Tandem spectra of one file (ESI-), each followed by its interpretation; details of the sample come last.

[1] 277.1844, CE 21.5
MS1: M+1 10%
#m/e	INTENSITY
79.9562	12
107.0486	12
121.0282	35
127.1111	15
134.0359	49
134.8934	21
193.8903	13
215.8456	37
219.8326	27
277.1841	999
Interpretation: Tentative composition C14H29O3S-. Observed at 1.3 min.

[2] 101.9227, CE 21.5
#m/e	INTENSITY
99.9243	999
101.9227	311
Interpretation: Reads as inorganic or metal-containing ion. This scan alone may not settle the call. The spectrum may be mixed. Observed at 1.3 min.

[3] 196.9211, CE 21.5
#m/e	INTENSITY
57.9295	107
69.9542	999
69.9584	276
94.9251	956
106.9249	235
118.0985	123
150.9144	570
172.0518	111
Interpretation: Reads as inorganic or metal-containing ion. Observed at 1.4 min.

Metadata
Species: Solanum lycopersicum
MS platform: Thermo Q Exactive Plus Orbitrap
Sample: extract: isopropanol/chloroform/methanol lipid extraction; strain: Moneymaker; treatment: control (no waterlogging); material: roots; method: C30 reversed phase, negative mode; chromatography: Reversed phase; Thermo Accucore C30 (150 x 2.1mm,2.6um)
Dataset: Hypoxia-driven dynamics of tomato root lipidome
